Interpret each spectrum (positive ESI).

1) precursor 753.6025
msms = [(121.101,5),(123.041,6),(123.081,5),(135.117,10,"C10H15+"),(139.074,4,"C8H11O2+"),(149.133,13),(151.112,6),(163.148,9,"C12H19+"),(169.123,5,"C10H17O2+"),(177.166,9),(181.083,6),(181.123,7,"C11H17O2+"),(191.179,5,"C14H23+"),(195.098,5),(195.138,17,"C12H19O2+"),(197.079,7),(209.079,7),(209.155,8),(223.094,5),(223.168,5,"C14H23O2+"),(249.186,10),(255.121,6),(263.202,9),(267.124,4),(323.274,17),(341.284,17,"C24H37O+"),(359.294,100,"C24H39O2+"),(360.299,30)]
Result: Ion formula C48H81O6+; adduct and structure open. A better scan would help confirm this. Confidence 0.92. tR 7.4 min.

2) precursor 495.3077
msms = [(95.084,5),(97.066,8),(98.984,40,"H4O4P+"),(99.046,7),(109.063,5),(109.099,5),(111.080,5,"C7H11O+"),(113.059,6,"C6H9O2+"),(123.042,15),(123.079,11),(135.115,5),(137.057,5),(137.095,8,"C9H13O+"),(155.010,100,"C3H8O5P+"),(156.014,5),(173.021,9,"C3H10O6P+"),(177.087,6),(179.107,6),(181.084,7),(193.086,6,"C11H13O3+"),(205.085,5,"C12H13O3+"),(209.079,7),(223.092,7),(229.050,8),(235.128,6),(265.103,5),(279.122,5),(293.137,6)]
Result: Likely formula C24H47O8P ([M+H]+, ion C24H48O8P+). Likely class: Glycerophospholipids. A better scan would help confirm this. Confidence 0.93. tR 7.5 min.

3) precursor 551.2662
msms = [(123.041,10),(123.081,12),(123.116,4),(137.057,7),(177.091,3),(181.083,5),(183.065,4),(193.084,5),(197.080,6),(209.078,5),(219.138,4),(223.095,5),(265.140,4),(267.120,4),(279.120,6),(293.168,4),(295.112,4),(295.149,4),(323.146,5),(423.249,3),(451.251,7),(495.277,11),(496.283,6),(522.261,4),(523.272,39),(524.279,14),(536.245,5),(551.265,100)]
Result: Neutral losses: CO to 523.272. Fragments with one fitting formula: 123.116 C9H15+. tR 7.9 min.

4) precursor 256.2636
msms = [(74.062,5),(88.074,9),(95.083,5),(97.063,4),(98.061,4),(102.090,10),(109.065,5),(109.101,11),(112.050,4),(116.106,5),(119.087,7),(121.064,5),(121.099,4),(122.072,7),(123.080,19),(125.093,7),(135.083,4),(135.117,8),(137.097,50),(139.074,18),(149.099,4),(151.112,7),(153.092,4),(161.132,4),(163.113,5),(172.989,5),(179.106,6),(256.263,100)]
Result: Ion formula C16H34NO+; adduct and structure open. tR 8.2 min.

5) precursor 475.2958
msms = [(97.065,3),(121.099,7),(123.042,9),(123.081,11),(123.117,4),(137.056,5),(137.096,4,"C9H13O+"),(138.064,3),(139.074,4),(151.074,4),(165.054,4),(181.082,4),(195.099,6),(197.078,10),(237.112,4),(249.109,3),(251.047,100,"C12H12O4P+"),(252.049,10),(255.118,8),(269.134,4),(271.118,3),(277.100,3),(307.110,99,"C16H20O4P+"),(308.111,23),(363.172,87,"C20H28O4P+"),(364.173,19),(419.239,8),(473.323,5)]
Result: Likely formula C28H43O4P ([M+H]+, ion C28H44O4P+). Confidence 0.87. tR 8.3 min.
Candidates for C28H43O4P [M+H]+, with the chance of each: bis(2,4-ditert-butylphenyl) hydrogen phosphate, CC(C)(C)c1ccc(OP(=O)(O)Oc2ccc(C(C)(C)C)cc2C(C)(C)C)c(C(C)(C)C)c1, p=0.44; bis(2,6-ditert-butylphenyl) hydrogen phosphate, CC(C)(C)c1cccc(C(C)(C)C)c1OP(=O)(O)Oc1c(C(C)(C)C)cccc1C(C)(C)C, p=0.07; bis(4-tert-butylphenyl) 2-ethylhexyl phosphate, CCCCC(CC)COP(=O)(Oc1ccc(C(C)(C)C)cc1)Oc1ccc(C(C)(C)C)cc1, p=0.04; CC(C)(C)CC(C)(C)c1ccc(OP(=O)(O)Oc2ccc(C(C)(C)CC(C)(C)C)cc2)cc1, p=0.03; something else, p=0.42

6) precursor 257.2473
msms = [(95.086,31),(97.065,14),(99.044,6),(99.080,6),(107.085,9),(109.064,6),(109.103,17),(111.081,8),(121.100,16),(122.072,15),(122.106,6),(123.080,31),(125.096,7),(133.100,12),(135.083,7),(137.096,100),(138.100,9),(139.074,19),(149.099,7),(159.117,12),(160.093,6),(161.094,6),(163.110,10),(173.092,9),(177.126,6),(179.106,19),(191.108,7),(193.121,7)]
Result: Likely formula C16H32O2 ([M+H]+, ion C16H33O2+). tR 8.8 min.

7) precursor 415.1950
msms = [(81.069,6,"C6H9+"),(95.084,7,"C7H11+"),(97.064,7,"C6H9O+"),(99.042,6),(105.070,5,"C8H9+"),(107.086,6),(109.065,9,"C7H9O+"),(109.101,8,"C8H13+"),(119.087,11),(123.043,20),(123.081,10),(135.080,5,"C9H11O+"),(137.059,8),(137.096,9,"C9H13O+"),(139.076,6,"C8H11O2+"),(149.096,100,"C10H13O+"),(150.101,11),(155.068,5,"C6H12NaO3+"),(179.105,6,"C9H16NaO2+"),(181.084,9),(183.061,6),(195.099,7),(197.078,6),(209.081,19),(223.096,15,"C12H15O4+"),(255.120,16),(267.121,7,"C12H20NaO5+"),(415.193,6,"precursor")]
Result: Tentative composition C18H32NaO9+. This ion alone may not settle the call. Confidence 0.70. tR 8.9 min.

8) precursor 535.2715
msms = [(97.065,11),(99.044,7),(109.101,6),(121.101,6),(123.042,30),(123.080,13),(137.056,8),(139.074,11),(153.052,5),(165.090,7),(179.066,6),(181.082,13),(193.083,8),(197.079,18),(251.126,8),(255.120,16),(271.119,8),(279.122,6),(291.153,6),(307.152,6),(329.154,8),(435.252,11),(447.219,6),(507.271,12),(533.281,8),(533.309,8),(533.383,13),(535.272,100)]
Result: Fragments with one fitting formula: 109.101 C8H13+, 99.044 C5H7O2+, 97.065 C6H9O+. tR 8.9 min.

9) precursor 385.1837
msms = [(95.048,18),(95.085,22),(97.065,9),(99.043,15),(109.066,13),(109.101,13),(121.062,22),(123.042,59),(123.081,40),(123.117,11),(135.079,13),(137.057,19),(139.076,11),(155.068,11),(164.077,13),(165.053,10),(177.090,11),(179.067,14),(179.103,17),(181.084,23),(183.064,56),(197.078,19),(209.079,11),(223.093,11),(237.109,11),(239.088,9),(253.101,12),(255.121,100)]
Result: Fragments with one fitting formula: 123.117 C9H15+, 109.101 C8H13+, 97.065 C6H9O+, 95.085 C7H11+. tR 9.2 min.

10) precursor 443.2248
msms = [(85.028,27,"C4H5O2+"),(97.064,41,"C6H9O+"),(109.062,30,"C5H10NaO+"),(109.100,62,"C8H13+"),(113.058,30,"C4H10NaO2+"),(121.062,28,"C6H10NaO+"),(121.103,39),(123.041,100),(123.081,53),(137.056,29),(137.095,29,"C9H13O+"),(139.074,25,"C8H11O2+"),(153.091,31,"C9H13O2+"),(181.085,52),(183.062,73,"C7H12NaO4+"),(193.083,37,"C9H14NaO3+"),(195.101,33),(197.078,61),(209.078,44),(235.134,28),(237.110,65),(237.145,32,"C12H22NaO3+"),(251.126,47,"C12H20NaO4+"),(253.104,45,"C11H18NaO5+"),(255.121,69),(311.148,29),(313.161,33,"C14H26NaO6+"),(443.228,28,"precursor")]
Result: Likely formula C20H36O9 ([M+Na]+, ion C20H36NaO9+). Confidence 0.71. tR 9.3 min.

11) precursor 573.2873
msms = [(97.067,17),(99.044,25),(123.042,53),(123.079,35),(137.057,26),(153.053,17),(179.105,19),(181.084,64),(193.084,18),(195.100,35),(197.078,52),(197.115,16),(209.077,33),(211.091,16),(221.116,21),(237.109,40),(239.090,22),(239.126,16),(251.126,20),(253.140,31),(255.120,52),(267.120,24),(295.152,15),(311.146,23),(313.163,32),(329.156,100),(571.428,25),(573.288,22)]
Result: Not annotated. tR 9.3 min.

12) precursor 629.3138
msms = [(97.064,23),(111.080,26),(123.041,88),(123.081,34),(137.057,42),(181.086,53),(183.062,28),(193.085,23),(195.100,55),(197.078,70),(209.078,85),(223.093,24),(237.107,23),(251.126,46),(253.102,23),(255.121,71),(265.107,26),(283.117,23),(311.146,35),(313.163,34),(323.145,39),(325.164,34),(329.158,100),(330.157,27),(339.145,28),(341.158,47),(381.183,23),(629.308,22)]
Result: Ranked ion formulas (unconfirmed): C29H50NaO13+ 0.25. tR 9.4 min.

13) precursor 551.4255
msms = [(95.085,33,"C7H11+"),(97.065,28,"C6H9O+"),(105.069,46,"C8H9+"),(107.085,39,"C8H11+"),(109.100,53,"C8H13+"),(119.085,61,"C9H11+"),(121.101,66),(123.042,68),(123.080,56),(123.116,33,"C9H15+"),(133.101,73,"C10H13+"),(135.117,54,"C10H15+"),(137.058,34),(137.096,27,"C9H13O+"),(145.100,100,"C11H13+"),(157.100,43,"C12H13+"),(159.118,73),(161.133,34),(171.116,28,"C13H15+"),(173.132,44,"C13H17+"),(175.148,56,"C13H19+"),(181.083,44),(197.132,35,"C15H17+"),(209.077,33),(237.114,31),(251.126,35),(295.117,28),(309.165,28)]
Result: Likely formula C40H54O ([M+H]+, ion C40H55O+). Likely class: Prenol lipids. A better scan would help confirm this. Confidence 0.76. tR 9.6 min.

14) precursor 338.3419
msms = [(69.069,55,"C5H9+"),(79.055,21,"C6H7+"),(81.069,47,"C6H9+"),(83.085,100,"C6H11+"),(93.070,41,"C7H9+"),(95.085,76,"C7H11+"),(97.065,37,"C6H9O+"),(97.101,84,"C7H13+"),(100.075,67,"C5H10NO+"),(107.086,82,"C8H11+"),(109.101,84,"C8H13+"),(111.080,56,"C7H11O+"),(111.114,37),(114.092,61,"C6H12NO+"),(121.101,64),(123.079,35),(125.094,28),(128.108,26),(134.098,21),(135.116,86,"C10H15+"),(139.112,36,"C9H15O+"),(149.132,95,"C11H17+"),(153.126,28,"C10H17O+"),(163.147,22),(209.078,46),(303.305,35,"C22H39+"),(321.317,32),(338.341,44,"precursor")]
Result: Likely formula C22H43NO ([M+H]+, ion C22H44NO+). Likely class: Fatty Acyls. Confidence 0.95. tR 9.7 min.

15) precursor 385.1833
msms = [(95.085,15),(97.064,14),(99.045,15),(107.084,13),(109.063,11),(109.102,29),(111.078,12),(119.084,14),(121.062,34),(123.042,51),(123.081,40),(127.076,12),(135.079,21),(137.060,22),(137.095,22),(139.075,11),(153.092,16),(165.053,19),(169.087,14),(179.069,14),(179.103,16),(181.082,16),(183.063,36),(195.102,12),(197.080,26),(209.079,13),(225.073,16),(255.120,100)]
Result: Fragments with one fitting formula: 153.092 C9H13O2+, 119.084 C9H11+, 109.102 C8H13+, 99.045 C5H7O2+, 95.085 C7H11+. tR 9.7 min.

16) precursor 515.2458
msms = [(97.064,22,"C6H9O+"),(121.061,19,"C3H9N2O3+"),(123.042,100),(123.079,56),(137.057,50),(137.094,27,"C7H11N3+•"),(139.073,23),(169.086,23,"C9H13O3+"),(181.082,59),(183.065,28,"C9H11O4+"),(193.084,23,"C9H11N3O2+•"),(195.098,27),(197.077,43),(209.078,35),(211.091,23,"C6H15N2O6+"),(223.096,34),(235.130,26,"C10H15N6O+"),(237.109,41),(239.088,21),(251.124,20),(255.121,61),(256.261,24),(267.120,39,"C10H15N6O3+"),(269.136,19),(271.117,24),(283.262,28),(309.167,21,"C13H21N6O3+"),(513.269,35)]
Result: Tentative composition C21H35N6O9+. This spectrum alone may not be enough to confirm it. Confidence 0.79. tR 9.7 min.

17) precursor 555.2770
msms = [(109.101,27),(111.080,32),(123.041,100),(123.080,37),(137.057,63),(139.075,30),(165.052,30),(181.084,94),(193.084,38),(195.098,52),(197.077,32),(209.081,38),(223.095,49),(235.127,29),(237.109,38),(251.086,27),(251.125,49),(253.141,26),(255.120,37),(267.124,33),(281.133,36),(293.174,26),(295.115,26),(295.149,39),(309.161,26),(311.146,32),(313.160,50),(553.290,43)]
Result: Fragments with one fitting formula: 109.101 C8H13+. tR 9.8 min.

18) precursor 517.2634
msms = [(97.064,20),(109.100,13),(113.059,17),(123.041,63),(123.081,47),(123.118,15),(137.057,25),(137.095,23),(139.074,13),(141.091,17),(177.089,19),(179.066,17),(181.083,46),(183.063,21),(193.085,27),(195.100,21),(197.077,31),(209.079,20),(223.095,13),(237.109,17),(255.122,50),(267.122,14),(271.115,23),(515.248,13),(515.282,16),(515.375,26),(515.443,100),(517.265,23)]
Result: Fragments with one fitting formula: 141.091 C8H13O2+. tR 9.8 min.

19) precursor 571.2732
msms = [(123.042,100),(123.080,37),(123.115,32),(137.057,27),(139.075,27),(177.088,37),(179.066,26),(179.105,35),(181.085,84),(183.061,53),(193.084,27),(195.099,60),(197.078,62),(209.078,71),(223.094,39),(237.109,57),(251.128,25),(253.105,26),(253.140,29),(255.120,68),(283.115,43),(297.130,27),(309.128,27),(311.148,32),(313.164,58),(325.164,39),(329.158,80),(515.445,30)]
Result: Ranked ion formulas (unconfirmed): C26H44NaO12+ 0.11. tR 9.8 min.

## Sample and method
Organism listed for the study: Homo sapiens
Instrument: maXis
Extract: ethanol
Method: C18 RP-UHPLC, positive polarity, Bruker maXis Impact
Study: CIAO C18-LC-MS/MS Positive Polarity
